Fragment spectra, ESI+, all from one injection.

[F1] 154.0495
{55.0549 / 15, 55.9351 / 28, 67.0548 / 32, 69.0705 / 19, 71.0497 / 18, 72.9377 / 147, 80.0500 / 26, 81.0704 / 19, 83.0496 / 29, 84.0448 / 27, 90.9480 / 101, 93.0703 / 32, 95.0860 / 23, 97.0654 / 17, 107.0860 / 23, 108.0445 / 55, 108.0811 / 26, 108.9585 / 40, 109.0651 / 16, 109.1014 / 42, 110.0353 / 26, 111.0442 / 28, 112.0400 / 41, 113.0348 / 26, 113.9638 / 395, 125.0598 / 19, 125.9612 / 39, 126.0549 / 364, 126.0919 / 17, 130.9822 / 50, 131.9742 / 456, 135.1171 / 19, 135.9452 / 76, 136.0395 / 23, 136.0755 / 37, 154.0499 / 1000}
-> Ion C7H8NO3+, likely [M+H]+ of C7H7NO3; structure open. tR 3.3 min.

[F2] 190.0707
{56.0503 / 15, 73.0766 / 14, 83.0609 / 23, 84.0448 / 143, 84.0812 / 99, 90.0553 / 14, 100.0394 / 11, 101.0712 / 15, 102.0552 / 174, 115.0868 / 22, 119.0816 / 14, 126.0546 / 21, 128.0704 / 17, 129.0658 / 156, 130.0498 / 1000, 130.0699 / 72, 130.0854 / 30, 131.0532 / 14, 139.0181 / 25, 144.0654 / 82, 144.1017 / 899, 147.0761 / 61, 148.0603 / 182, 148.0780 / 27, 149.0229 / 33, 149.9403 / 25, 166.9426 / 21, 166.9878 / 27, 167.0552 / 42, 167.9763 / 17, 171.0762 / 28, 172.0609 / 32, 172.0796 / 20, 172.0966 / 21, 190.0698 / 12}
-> Ion C7H12NO5+, likely [M+H]+ of C7H11NO5; structure open. The call may need more than this one scan. Estimated probability 0.70. tR 3.3 min.
Chance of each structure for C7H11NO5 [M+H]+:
- N-acetyl-dl-glutamic acid, CC(=O)NC(CCC(=O)O)C(=O)O: 0.42
- not listed: 0.58
Peak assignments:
- 190.0698 C7H12NO5+ (precursor)
- 148.0603 C5H10NO4+
- 144.0654 C6H10NO3+
- 130.0498 C5H8NO3+
- 102.0552 C4H8NO2+
- 84.0812 C5H10N+
- 84.0448 C4H6NO+

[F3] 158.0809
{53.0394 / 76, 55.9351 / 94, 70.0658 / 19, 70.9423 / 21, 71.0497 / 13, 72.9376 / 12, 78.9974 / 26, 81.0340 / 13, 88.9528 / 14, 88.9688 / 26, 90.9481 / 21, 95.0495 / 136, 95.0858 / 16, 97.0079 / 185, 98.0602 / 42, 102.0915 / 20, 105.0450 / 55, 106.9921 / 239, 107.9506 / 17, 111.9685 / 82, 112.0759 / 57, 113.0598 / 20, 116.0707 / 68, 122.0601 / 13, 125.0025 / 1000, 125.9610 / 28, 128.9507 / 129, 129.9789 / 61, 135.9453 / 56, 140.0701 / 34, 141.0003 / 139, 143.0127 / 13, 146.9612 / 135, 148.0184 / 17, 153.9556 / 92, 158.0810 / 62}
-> Ion formula C7H12NO3+; adduct and structure open. Much of the strong signal is not assigned to this ion. tR 3.3 min.

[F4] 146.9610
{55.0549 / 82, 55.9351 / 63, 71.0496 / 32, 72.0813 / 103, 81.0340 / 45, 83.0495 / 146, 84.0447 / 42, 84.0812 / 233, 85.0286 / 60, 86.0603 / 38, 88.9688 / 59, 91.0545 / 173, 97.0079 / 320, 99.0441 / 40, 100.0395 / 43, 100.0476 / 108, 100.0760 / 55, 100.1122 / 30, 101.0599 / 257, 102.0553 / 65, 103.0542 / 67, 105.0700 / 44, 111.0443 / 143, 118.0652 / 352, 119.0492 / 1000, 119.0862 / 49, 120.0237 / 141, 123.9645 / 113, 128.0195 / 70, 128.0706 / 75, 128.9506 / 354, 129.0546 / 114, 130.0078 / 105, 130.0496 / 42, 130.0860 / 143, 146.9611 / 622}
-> Precursor loses H2O to 128.9506. Formula: undetermined. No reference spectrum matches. tR 3.3 min.

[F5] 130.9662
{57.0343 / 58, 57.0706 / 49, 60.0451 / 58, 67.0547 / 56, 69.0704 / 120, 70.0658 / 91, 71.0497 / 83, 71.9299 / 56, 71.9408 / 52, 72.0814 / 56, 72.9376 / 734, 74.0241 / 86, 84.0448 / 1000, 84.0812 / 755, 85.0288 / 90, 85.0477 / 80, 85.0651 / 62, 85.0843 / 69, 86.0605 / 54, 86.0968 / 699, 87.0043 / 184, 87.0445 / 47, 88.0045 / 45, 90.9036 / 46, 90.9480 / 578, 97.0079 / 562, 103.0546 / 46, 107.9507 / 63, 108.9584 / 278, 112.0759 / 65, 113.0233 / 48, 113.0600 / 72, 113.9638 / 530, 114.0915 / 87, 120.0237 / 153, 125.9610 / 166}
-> Likely iron adduct ion: FeC2H5NO2+. Estimated probability 0.97. tR 3.3 min.

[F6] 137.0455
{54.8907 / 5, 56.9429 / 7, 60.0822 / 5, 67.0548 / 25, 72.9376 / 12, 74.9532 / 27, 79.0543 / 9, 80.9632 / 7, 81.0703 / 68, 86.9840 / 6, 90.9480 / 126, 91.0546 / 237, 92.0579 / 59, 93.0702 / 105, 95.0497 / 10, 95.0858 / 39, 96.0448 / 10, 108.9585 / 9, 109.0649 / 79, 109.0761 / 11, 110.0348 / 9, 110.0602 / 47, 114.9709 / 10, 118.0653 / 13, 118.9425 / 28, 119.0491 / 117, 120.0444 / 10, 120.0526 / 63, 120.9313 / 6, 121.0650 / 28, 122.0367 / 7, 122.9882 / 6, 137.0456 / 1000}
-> Tentative composition C5H5N4O+. tR 3.3 min.

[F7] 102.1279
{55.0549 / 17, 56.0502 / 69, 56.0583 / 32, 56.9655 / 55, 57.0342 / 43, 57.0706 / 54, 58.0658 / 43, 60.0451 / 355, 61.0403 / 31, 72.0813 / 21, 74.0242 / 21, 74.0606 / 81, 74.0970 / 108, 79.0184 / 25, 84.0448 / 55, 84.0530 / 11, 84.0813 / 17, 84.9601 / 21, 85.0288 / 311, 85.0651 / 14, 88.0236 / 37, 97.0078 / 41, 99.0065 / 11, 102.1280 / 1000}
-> Ion C6H16N+, likely [M+H]+ of C6H15N; structure open. tR 3.3 min.

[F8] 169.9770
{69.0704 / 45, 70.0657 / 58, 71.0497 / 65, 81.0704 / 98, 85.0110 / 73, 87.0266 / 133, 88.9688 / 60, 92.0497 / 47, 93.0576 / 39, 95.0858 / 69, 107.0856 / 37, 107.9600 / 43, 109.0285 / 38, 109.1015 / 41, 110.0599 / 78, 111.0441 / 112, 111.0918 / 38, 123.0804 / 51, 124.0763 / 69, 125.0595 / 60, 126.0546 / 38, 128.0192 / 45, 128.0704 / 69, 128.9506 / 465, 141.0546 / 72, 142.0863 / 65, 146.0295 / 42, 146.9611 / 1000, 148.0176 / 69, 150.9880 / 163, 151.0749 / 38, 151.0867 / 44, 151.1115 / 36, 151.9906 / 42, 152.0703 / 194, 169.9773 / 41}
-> Likely iron adduct ion: FeC4H6N2O2+. Estimated probability 0.77. tR 3.3 min.

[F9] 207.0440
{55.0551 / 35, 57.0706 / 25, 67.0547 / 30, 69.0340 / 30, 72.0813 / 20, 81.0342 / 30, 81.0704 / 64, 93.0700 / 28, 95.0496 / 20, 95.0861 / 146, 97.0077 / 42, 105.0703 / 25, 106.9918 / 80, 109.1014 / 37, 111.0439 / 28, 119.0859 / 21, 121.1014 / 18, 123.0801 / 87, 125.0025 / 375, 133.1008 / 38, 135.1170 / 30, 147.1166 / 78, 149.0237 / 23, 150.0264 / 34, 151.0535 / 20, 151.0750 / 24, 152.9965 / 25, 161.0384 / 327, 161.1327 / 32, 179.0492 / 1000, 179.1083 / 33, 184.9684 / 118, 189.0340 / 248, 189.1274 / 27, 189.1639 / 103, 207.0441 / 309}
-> Precursor loses H2O to 189.0340, CO to 179.0492, CH2O2 to 161.0384. Formula: undetermined. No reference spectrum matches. tR 3.3 min.

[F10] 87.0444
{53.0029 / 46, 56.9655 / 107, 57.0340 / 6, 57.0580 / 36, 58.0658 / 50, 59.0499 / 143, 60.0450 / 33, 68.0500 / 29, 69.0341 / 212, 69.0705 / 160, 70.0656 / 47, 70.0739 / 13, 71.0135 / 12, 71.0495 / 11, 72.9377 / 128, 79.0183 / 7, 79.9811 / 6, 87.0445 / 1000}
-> Precursor loses H2O to 69.0341, CO to 59.0499. By mass alone: 71.0495 C4H7O+. Formula: undetermined. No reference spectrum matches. tR 3.3 min.

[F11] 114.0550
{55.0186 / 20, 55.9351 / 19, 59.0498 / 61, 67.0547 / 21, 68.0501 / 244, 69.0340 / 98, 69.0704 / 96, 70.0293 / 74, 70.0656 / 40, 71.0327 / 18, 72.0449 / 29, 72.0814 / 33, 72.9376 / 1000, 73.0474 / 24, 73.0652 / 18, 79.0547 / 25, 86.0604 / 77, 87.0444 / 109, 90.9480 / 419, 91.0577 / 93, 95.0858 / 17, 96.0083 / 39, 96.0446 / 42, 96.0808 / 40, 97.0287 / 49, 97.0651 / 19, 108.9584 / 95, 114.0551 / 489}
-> Tentative composition C5H8NO2+. tR 3.3 min.

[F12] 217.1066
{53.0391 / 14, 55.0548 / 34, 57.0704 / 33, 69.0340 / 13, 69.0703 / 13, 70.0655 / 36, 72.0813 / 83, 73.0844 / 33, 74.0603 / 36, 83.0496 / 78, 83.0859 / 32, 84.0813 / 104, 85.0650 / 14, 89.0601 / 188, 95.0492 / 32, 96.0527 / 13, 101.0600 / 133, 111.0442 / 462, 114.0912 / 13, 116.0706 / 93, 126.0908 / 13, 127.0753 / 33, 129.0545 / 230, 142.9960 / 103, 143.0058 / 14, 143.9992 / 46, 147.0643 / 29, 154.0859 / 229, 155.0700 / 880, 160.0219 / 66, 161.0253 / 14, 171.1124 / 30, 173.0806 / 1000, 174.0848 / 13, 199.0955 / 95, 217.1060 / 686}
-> By mass alone: 173.0806 C8H13O4+, 155.0700 C8H11O3+, 154.0859 C8H12NO2+, 129.0545 C6H9O3+, 111.0442 C6H7O2+, 101.0600 C5H9O2+, 89.0601 C4H9O2+, 83.0496 C5H7O+. Formula: undetermined. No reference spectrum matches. tR 3.3 min.

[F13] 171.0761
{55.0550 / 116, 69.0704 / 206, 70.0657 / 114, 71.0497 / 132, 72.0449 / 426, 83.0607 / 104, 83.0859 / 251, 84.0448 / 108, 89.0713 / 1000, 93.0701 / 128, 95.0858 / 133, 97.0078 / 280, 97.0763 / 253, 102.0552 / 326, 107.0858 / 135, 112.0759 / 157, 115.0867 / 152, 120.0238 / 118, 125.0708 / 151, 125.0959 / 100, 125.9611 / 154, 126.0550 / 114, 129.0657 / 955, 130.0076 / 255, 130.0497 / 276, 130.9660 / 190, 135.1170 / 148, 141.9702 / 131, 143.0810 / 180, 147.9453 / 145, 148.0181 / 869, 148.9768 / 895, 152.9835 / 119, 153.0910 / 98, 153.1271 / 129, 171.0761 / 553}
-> Ion formula C7H11N2O3+; adduct and structure open. Estimated probability 0.98. tR 3.3 min.
Chance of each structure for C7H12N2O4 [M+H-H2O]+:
- Aceglutamide, CC(=O)NC(CCC(N)=O)C(=O)O: 0.26
- not listed: 0.74
Peak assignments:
- 171.0761 C7H11N2O3+ (precursor)
- 143.0810 C6H11N2O2+
- 130.0497 C5H8NO3+
- 129.0657 C5H9N2O2+
- 126.0550 C6H8NO2+
- 125.0708 C6H9N2O+
- 115.0867 C5H11N2O+
- 112.0759 C6H10NO+
- 102.0552 C4H8NO2+
- 97.0763 C5H9N2+
- 89.0713 C3H9N2O+
- 84.0448 C4H6NO+
- 83.0859 C6H11+
- 83.0607 C4H7N2+
- 72.0449 C3H6NO+
- 71.0497 C4H7O+
- 70.0657 C4H8N+
- 69.0704 C5H9+
- 55.0550 C4H7+

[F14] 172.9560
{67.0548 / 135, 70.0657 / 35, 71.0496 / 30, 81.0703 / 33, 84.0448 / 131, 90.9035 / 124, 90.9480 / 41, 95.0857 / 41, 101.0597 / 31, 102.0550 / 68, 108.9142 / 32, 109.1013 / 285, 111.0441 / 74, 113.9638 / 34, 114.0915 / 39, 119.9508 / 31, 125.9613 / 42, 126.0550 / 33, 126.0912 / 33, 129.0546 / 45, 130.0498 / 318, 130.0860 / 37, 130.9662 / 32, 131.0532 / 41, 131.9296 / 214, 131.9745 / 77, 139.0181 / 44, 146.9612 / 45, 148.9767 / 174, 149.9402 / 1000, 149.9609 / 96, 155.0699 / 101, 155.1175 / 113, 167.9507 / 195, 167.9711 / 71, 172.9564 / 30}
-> Formula: undetermined. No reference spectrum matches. tR 3.3 min.

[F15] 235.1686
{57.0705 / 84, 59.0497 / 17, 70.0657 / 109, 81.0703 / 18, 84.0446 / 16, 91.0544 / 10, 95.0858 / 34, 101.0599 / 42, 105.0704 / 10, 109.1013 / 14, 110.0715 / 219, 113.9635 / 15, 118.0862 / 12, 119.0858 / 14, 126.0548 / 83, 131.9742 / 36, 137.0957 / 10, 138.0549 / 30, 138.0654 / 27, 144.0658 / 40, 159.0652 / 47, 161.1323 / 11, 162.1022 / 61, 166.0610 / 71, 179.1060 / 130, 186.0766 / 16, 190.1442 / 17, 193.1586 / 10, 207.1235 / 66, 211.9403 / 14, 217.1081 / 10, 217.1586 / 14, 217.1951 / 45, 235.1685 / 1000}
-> Precursor loses C4H8 to 179.1060. By mass alone: 162.1022 C9H12N3+, 161.1323 C12H17+, 119.0858 C9H11+, 110.0715 C5H8N3+, 109.1013 C8H13+, 101.0599 C5H9O2+, 95.0858 C7H11+, 81.0703 C6H9+. Formula: undetermined. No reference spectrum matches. tR 3.3 min.

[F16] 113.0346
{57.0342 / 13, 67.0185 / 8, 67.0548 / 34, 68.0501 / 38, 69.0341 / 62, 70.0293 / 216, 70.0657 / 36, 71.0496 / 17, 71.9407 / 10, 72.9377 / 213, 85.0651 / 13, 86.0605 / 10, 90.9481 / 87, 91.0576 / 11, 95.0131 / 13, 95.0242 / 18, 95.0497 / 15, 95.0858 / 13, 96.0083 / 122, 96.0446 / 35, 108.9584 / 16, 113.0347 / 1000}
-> Tentatively Uracil, O=c1cc[nH]c(=O)[nH]1 or a related isomer (C4H4N2O2, [M+H]+). tR 3.4 min.

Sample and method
Sample origin: Mus musculus
Treatment: high-fat diet
Title: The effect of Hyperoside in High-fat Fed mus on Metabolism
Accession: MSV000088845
